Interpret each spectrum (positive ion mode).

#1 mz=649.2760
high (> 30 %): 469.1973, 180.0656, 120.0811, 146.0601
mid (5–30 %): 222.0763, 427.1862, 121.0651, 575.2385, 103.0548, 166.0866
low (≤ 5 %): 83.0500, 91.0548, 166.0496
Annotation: Tentative formulas, best first: C35H41N2O10+ (score 0.25, explains 91%). By mass alone: 121.0651 C8H9O+, 120.0811 C8H10N+, 103.0548 C8H7+. Possible markers: 120.0811 (phenylalanine immonium). CE 27.5.

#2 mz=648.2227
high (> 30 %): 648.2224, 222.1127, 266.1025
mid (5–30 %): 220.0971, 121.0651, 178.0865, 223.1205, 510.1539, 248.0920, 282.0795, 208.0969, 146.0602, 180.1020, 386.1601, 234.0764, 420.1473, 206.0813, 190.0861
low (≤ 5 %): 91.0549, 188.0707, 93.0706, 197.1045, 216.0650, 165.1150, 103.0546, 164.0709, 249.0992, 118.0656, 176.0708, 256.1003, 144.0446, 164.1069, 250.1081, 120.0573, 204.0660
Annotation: Tentative formulas, best first: C30H38N3O11S+ (score 0.34, explains 100%). By mass alone: 121.0651 C8H9O+, 103.0546 C8H7+, 93.0706 C7H9+, 91.0549 C7H7+. CE 27.5.

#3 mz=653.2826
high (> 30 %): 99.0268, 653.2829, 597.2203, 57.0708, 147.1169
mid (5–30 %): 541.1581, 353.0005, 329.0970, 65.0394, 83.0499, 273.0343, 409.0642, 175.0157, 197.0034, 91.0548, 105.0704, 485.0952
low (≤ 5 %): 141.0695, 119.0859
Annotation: Mass differences fit C4H8 to 597.2203. By mass alone: 147.1169 C11H15+, 105.0704 C8H9+, 91.0548 C7H7+, 83.0499 C5H7O+. CE 27.5.

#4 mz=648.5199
high (> 30 %): 67.0551 [C5H7+], 337.2732, 81.0706 [C6H9+], 91.0548 [C7H7+], 105.0704 [C8H9+], 93.0705 [C7H9+], 95.0861 [C7H11+], 79.0550 [C6H7+], 333.2421 [C21H33O3+], 259.2063 [C18H27O+], 133.1015 [C10H13+], 119.0857 [C9H11+], 107.0861 [C8H11+], 55.0551 [C4H7+], 613.4830 [C39H65O5+], 147.1167 [C11H15+], 109.1017 [C8H13+], 69.0707 [C5H9+]
mid (5–30 %): 131.0857 [C10H11+], 121.1015 [C9H13+], 241.1956 [C18H25+], 83.0862 [C6H11+], 145.1013 [C11H13+], 161.1328 [C12H17+], 135.1170 [C10H15+], 117.0703 [C9H9+], 57.0344 [C3H5O+], 159.1174 [C12H15+], 595.4688, 173.1328 [C13H17+], 335.2582 [C21H35O3+], 175.1484 [C13H19+], 123.1172 [C9H15+], 157.1014 [C12H13+], 57.0707 [C4H9+], 315.2329 [C21H31O2+]
Annotation: Tentative composition C39H70NO6+. CE 27.5.

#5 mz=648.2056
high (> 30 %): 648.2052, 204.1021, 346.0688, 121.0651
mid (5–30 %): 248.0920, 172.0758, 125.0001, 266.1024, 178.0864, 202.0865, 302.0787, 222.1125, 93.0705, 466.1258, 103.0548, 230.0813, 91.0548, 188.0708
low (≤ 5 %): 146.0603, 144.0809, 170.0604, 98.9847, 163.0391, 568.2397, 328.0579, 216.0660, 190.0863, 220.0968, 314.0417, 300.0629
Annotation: Tentative formulas, best first: C27H39NO15P+ (score 0.66, explains 100%); C32H35NNaO12+ (score 0.16, explains 100%). If C27H39NO15P+: main product ions: 568.2397 C27H38NO12+, 466.1258 C21H25NO9P+, 346.0688 C13H17NO8P+, 328.0579 C13H15NO7P+, 302.0787 C12H17NO6P+, 300.0629 C12H15NO6P+, 266.1024 C13H16NO5+, 248.0920 C13H14NO4+, 230.0813 C13H12NO3+, 222.1125 C12H16NO3+, 220.0968 C12H14NO3+, 216.0660 C12H10NO3+, 204.1021 C12H14NO2+, 202.0865 C12H12NO2+, 190.0863 C11H12NO2+, 188.0708 C11H10NO2+, 178.0864 C10H12NO2+, 172.0758 C11H10NO+, 170.0604 C11H8NO+, 163.0391 C9H7O3+, 146.0603 C9H8NO+, 144.0809 C10H10N+, 125.0001 C2H6O4P+, 121.0651 C8H9O+, 103.0548 C8H7+, 98.9847 H4O4P+, 93.0705 C7H9+, 91.0548 C7H7+. CE 27.5.

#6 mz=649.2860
high (> 30 %): 97.0290 [C5H5O2+], 147.0442 [C9H7O2+], 261.0758 [C14H13O5+]
mid (5–30 %): 167.0340 [C8H7O4+], 209.1537 [C13H21O2+], 151.1120 [C10H15O+], 159.0806 [C11H11O+], 191.1431 [C13H19O+], 119.0495 [C8H7O+], 215.0701 [C13H11O3+], 187.0755 [C12H11O2+], 121.1014 [C9H13+], 287.0549 [C15H11O6+], 197.0598 [C13H9O2+], 107.0859 [C8H11+], 137.0600 [C8H9O2+], 91.0547 [C7H7+], 220.0599, 453.1469, 169.0648 [C12H9O+], 279.0864 [C14H15O6+], 95.0861 [C7H11+], 180.0658, 149.1330 [C11H17+]
low (≤ 5 %): 65.0394 [C5H5+], 177.0549 [C10H9O3+], 93.0342 [C6H5O+], 125.0964 [C8H13O+], 131.0859 [C10H11+], 243.0657 [C14H11O4+], 133.1013 [C10H13+], 135.0808 [C9H11O+], 149.0233 [C8H5O3+], 262.0716
Annotation: Ion C33H45O13+, likely [M+H]+ of C33H44O13; structure open. Confidence 0.79. CE 27.5.

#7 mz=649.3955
high (> 30 %): 437.3423 [C30H45O2+], 141.0186 [C6H5O4+], 189.1642 [C14H21+], 107.0859 [C8H11+], 95.0861 [C7H11+], 105.0704 [C8H9+], 119.0860 [C9H11+], 203.1796 [C15H23+], 109.1017 [C8H13+], 409.3469 [C29H45O+], 133.1015 [C10H13+], 147.1171 [C11H15+], 81.0706 [C6H9+], 201.1636 [C15H21+], 149.1329 [C11H17+], 137.0598 [C8H9O2+], 121.1014 [C9H13+], 97.0289 [C5H5O2+], 161.1322 [C12H17+], 93.0704 [C7H9+], 91.0546 [C7H7+], 177.1642 [C13H21+], 159.1173 [C12H15+], 135.1166 [C10H15+], 145.1013 [C11H13+], 69.0708 [C5H9+], 187.1480 [C14H19+], 175.1484 [C13H19+], 163.1484 [C12H19+], 455.3523 [C30H47O3+]
mid (5–30 %): 215.1797 [C16H23+], 177.0550 [C10H9O3+], 67.0550 [C5H7+], 95.0132 [C5H3O2+], 85.0291 [C4H5O2+], 147.0441 [C9H7O2+]
Annotation: Tentatively CC1(C)CCC2(C(=O)O)CCC3(C)C(=CCC4C5(C)CC(O)C(OC6OC(C(=O)O)C(O)C(O)C6O)C(C)(C)C5CCC43C)C2C1 or a related isomer (C36H56O10, [M+H]+). Confidence 0.51. CE 27.5.

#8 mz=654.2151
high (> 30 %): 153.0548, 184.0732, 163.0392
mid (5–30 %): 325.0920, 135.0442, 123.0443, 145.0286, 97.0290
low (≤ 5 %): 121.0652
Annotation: Tentative formulas, best first: C28H36N3O15+ (score 0.32, explains 92%). By mass alone: 153.0548 C8H9O3+, 123.0443 C7H7O2+, 97.0290 C5H5O2+. CE 27.5.

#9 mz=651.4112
high (> 30 %): 435.3266, 119.0859 [C9H11+], 95.0862 [C7H11+], 453.3373 [C30H45O3+], 107.0860 [C8H11+], 201.1640 [C15H21+], 85.0291 [C4H5O2+], 105.0704 [C8H9+], 109.1016 [C8H13+], 81.0706 [C6H9+], 149.1326 [C11H17+], 147.1170 [C11H15+], 145.1015 [C11H13+], 407.3317 [C29H43O+], 133.1013 [C10H13+], 121.1015 [C9H13+], 93.0705 [C7H9+], 159.1169 [C12H15+], 187.1486 [C14H19+], 161.1325 [C12H17+]
mid (5–30 %): 189.1641 [C14H21+], 175.1484 [C13H19+], 131.0859 [C10H11+], 173.1327 [C13H17+], 135.1170 [C10H15+], 91.0547 [C7H7+], 185.1330 [C14H17+], 199.1482 [C15H19+], 67.0552 [C5H7+], 213.1638 [C16H21+], 423.3274 [C29H43O2+], 79.0549 [C6H7+], 207.1742 [C14H23O+], 203.1797 [C15H23+], 69.0344 [C4H5O+], 69.0707 [C5H9+]
Annotation: Ion formula C36H59O10+; adduct and structure open. Class: Prenol lipids. Confidence 1.00. CE 27.5.

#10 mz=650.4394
high (> 30 %): 184.0735 [C5H15NO4P+]
mid (5–30 %): 86.0971 [C5H12N+], 125.0001 [C2H6O4P+], 650.4384 [C33H65NO9P+ (precursor)], 60.0817 [C3H10N+]
Annotation: Probably PC 25:1;O, C33H65NO9P, as [M]+. Confidence 0.70. CE 27.5.

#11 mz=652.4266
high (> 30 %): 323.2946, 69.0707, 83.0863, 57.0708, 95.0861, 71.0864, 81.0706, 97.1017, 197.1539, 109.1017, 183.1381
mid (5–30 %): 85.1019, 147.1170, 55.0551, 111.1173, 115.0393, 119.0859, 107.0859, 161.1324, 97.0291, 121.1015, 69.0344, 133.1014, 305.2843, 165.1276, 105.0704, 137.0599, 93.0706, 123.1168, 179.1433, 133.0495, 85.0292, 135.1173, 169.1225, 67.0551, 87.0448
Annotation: By mass alone: 169.1225 C10H17O2+, 165.1276 C11H17O+, 161.1324 C12H17+, 147.1170 C11H15+, 135.1173 C10H15+, 133.1014 C10H13+, 123.1168 C9H15+, 121.1015 C9H13+, 119.0859 C9H11+, 115.0393 C5H7O3+, 111.1173 C8H15+, 109.1017 C8H13+, 107.0859 C8H11+, 105.0704 C8H9+, 97.1017 C7H13+, 97.0291 C5H5O2+, 95.0861 C7H11+, 93.0706 C7H9+, 87.0448 C4H7O2+, 85.1019 C6H13+, 85.0292 C4H5O2+, 83.0863 C6H11+, 81.0706 C6H9+. CE 27.5.

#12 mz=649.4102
high (> 30 %): 177.0548 [C10H9O3+], 145.0286 [C9H5O2+], 437.3424 [C30H45O2+]
mid (5–30 %): 203.1798 [C15H23+], 119.0859 [C9H11+], 195.0654 [C10H11O4+], 107.0860 [C8H11+], 189.1638 [C14H21+], 95.0861 [C7H11+], 121.1015 [C9H13+], 117.0338 [C8H5O+], 133.1014 [C10H13+], 215.1795 [C16H23+], 147.1170 [C11H15+], 201.1640 [C15H21+], 177.1639 [C13H21+], 109.1016 [C8H13+], 105.0704 [C8H9+], 175.1483 [C13H19+], 135.1171 [C10H15+], 81.0707 [C6H9+], 261.1849 [C17H25O2+], 123.1171 [C9H15+], 145.1013 [C11H13+], 159.1169 [C12H15+], 161.1325 [C12H17+], 409.3474 [C29H45O+], 149.1329 [C11H17+], 93.0706 [C7H9+], 411.3262 [C28H43O2+], 149.0598 [C9H9O2+], 247.1693 [C16H23O2+], 391.3359 [C29H43+], 163.1486 [C12H19+], 83.0864 [C6H11+], 89.0391 [C7H5+]
Annotation: Tentatively Eucalyptolic acid, COc1cc(C=CC(=O)OC2C(O)CC3(C)C(CCC4(C)C3CC=C3C5CC(C)(C)CCC5(C(=O)O)CCC34C)C2(C)C)ccc1O or a related isomer (C40H56O7, [M+H]+). Class: Prenol lipids. Confidence 0.52. CE 27.5.

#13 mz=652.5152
high (> 30 %): 67.0551 [C5H7+], 275.2004 [C18H27O2+], 109.1017 [C8H13+], 81.0707 [C6H9+], 79.0550 [C6H7+], 93.0704 [C7H9+], 95.0861 [C7H11+], 107.0861 [C8H11+], 121.1015 [C9H13+], 119.0858 [C9H11+], 91.0547 [C7H7+], 105.0703 [C8H9+], 55.0550 [C4H7+], 279.2320 [C18H31O2+], 189.1120 [C9H17O4+], 145.1011 [C11H13+]
mid (5–30 %): 147.1171 [C11H15+], 69.0342 [C4H5O+], 133.1013 [C10H13+], 634.4078, 159.1170 [C12H15+], 135.1171 [C10H15+], 131.0853 [C10H11+], 117.0705 [C9H9+], 81.0343 [C5H5O+], 184.0742 [C9H12O4+•], 173.1330 [C13H17+], 293.2095, 125.0962 [C8H13O+], 123.1169 [C9H15+], 69.0705 [C5H9+], 83.0499 [C5H7O+], 257.1902 [C18H25O+], 401.2669, 129.0701 [C10H9+], 173.1178 [C9H17O3+]
Annotation: Tentative composition C38H70NO7+. Confidence 0.59. CE 27.5.

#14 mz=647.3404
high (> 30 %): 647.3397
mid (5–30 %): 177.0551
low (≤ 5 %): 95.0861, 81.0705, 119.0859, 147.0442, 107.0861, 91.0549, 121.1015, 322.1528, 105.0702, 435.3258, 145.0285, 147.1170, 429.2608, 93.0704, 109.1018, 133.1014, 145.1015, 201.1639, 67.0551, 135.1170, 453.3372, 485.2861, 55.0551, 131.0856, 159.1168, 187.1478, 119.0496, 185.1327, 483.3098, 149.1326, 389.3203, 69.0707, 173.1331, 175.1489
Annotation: Tentative formulas, best first: C33H52NaO11+ (score 0.16, explains 91%). By mass alone: 173.1331 C13H17+, 159.1168 C12H15+, 149.1326 C11H17+, 147.1170 C11H15+, 145.1015 C11H13+, 135.1170 C10H15+, 133.1014 C10H13+, 131.0856 C10H11+, 121.1015 C9H13+, 119.0859 C9H11+, 109.1018 C8H13+, 107.0861 C8H11+, 105.0702 C8H9+, 95.0861 C7H11+, 93.0704 C7H9+, 91.0549 C7H7+, 81.0705 C6H9+. Possible markers: 91.0549 (benzyl or tropylium). CE 27.5.

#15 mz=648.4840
high (> 30 %): 299.2008 [C20H27O2+], 95.0497 [C6H7O+]
mid (5–30 %): 105.0703 [C8H9+], 175.0757 [C11H11O2+], 317.2112 [C20H29O3+], 97.0655 [C6H9O+], 147.0806 [C10H11O+], 119.0858 [C9H11+], 95.0861 [C7H11+], 81.0706 [C6H9+], 109.1015 [C8H13+], 91.0549 [C7H7+], 67.0551 [C5H7+], 79.0550 [C6H7+], 203.1433 [C14H19O+], 93.0704 [C7H9+], 107.0861 [C8H11+], 69.0707 [C5H9+], 123.1172 [C9H15+], 145.1015 [C11H13+], 121.0651 [C8H9O+], 187.1487 [C14H19+], 83.0497 [C5H7O+], 247.1696 [C16H23O2+], 281.1893
low (≤ 5 %): 55.0550 [C4H7+], 109.0650 [C7H9O+], 131.0856 [C10H11+], 163.0755 [C10H11O2+], 175.1484 [C13H19+], 117.0702 [C9H9+]
Annotation: Tentative composition C38H66NO7+. Confidence 0.61. CE 27.5.

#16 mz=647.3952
high (> 30 %): 177.0548 [C10H9O3+], 145.0286 [C9H5O2+], 119.0859 [C9H11+], 95.0861 [C7H11+], 109.1015 [C8H13+], 629.2113
mid (5–30 %): 107.0860 [C8H11+], 133.1015 [C10H13+], 435.3260 [C30H43O2+], 105.0704 [C8H9+], 121.1015 [C9H13+], 117.0340 [C8H5O+], 81.0707 [C6H9+], 201.1638 [C15H21+], 145.1012 [C11H13+], 147.1170 [C11H15+], 203.1795 [C15H23+], 93.0705 [C7H9+], 185.1325 [C14H17+], 189.1641 [C14H21+], 175.1485 [C13H19+], 569.1869, 79.0549 [C6H7+], 131.0856 [C10H11+], 159.1166 [C12H15+], 161.1327 [C12H17+], 187.1487 [C14H19+], 135.1168 [C10H15+], 173.1326 [C13H17+], 67.0551 [C5H7+], 91.0549 [C7H7+], 69.0706 [C5H9+], 89.0391 [C7H5+], 389.3196, 143.0856 [C11H11+], 149.0597 [C9H9O2+]
Annotation: Ion C40H55O7+, likely [M+H]+ of C40H54O7; structure open. Class: Prenol lipids. Confidence 0.81. CE 27.5.
Ranked candidates for C40H54O7 [M+H]+: COc1cc(C=CC(=O)OC2CCC3(C)C(CCC4(C)C3C(=O)C=C3C5C(C)C(C)CCC5(C(=O)O)CCC34C)C2(C)C)ccc1O (in silico): 8%; COc1cc(C=CC(=O)OC2CCC3(C)C(CCC4(C)C3C(=O)C=C3C5CC(C)(C)CCC5(C(=O)O)CCC34C)C2(C)C)ccc1O (in silico): 3%; other: 89%

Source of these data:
Organism listed for the study: Osmanthus fragrans
Acquired on: Q Exactive
Project: Reference metabolome of Osmanthus fragrans, several tissues, redundant spectra removed
